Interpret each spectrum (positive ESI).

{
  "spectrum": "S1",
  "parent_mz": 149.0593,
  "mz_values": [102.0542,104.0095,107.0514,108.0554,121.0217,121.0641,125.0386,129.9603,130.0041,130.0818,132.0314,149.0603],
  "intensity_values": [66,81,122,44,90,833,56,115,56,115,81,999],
  "label": ["","","","","","C8H9O+ loss of CO","","","","","","C9H9O2+ precursor"]
}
Ion formula probably C9H9O2+. RT 2.6 min.

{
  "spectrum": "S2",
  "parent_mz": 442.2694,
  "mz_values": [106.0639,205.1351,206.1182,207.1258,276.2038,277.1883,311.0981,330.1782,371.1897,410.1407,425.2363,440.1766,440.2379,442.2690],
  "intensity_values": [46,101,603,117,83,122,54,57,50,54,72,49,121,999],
  "label": ["","","C12H16NO2+","C12H17NO2+•","","","","","","","","","","C25H36N3O4+ precursor"]
}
Ion formula probably C25H36N3O4+. This scan alone may not settle the call. RT 2.6 min.

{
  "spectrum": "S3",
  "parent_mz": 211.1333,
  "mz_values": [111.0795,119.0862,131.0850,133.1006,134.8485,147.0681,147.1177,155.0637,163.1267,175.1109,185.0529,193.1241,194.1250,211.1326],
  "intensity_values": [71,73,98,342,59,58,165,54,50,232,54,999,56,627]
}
Ion formula C12H19O3+; adduct and structure open. RT 2.6 min.

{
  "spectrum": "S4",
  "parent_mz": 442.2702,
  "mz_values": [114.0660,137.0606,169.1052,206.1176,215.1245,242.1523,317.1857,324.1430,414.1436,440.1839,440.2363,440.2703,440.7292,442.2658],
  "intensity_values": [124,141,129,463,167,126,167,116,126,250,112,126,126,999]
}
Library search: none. No confident formula. RT 2.6 min.

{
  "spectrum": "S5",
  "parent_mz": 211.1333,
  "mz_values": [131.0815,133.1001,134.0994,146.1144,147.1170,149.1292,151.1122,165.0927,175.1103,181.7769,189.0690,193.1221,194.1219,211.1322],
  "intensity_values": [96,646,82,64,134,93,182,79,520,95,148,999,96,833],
  "label": ["","C10H13+ loss of C2H6O3","","","C11H15+ loss of CH2O2 + H2O","","C10H15O+ loss of C2H4O2","","","","","C12H17O2+ loss of H2O","","C12H19O3+ precursor"]
}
C12H19O3+; most likely C12H18O3 as [M+H]+. No structure assigned. RT 2.6 min.
Possible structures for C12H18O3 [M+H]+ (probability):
  Jasmonic acid, CCC=CCC1C(=O)CCC1CC(=O)O 20%
  something else 80%

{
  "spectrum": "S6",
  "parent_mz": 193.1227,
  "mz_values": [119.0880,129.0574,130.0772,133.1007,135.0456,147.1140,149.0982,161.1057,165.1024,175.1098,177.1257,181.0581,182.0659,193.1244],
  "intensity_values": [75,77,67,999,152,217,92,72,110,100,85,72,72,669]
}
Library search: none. Formula candidates: C12H17O2+ 0.48. Neutral losses: C2H4O2 to 133.1007. Small ions: 133.1007 C10H13+. RT 2.6 min.

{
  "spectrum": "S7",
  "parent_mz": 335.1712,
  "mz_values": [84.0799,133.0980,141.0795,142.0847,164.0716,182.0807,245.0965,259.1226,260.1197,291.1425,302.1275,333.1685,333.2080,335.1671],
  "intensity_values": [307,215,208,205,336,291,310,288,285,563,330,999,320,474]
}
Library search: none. No confident formula. Small ions: 84.0799 C5H10N+. Commonly read as 84.0799 (lysine or pipecolate immonium), though other structures fit. RT 2.6 min.

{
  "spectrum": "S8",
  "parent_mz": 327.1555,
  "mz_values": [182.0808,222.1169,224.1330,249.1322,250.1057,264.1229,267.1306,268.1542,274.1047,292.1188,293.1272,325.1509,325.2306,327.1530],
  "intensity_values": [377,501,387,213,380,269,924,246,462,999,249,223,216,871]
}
Ion formula C15H23N2O6+; adduct and structure open. This scan alone may not settle the call. RT 2.6 min.

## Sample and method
Source: Mus musculus
MS platform: maXis
Sample metadata: material: feces; antibiotics: none; health: no IgA; extract: ethanol-water (9:1); method: reverse phase C18, ESI positive, maXis Impact HD; strain: FVB; treatment: normal chow diet; time: 4 months
Data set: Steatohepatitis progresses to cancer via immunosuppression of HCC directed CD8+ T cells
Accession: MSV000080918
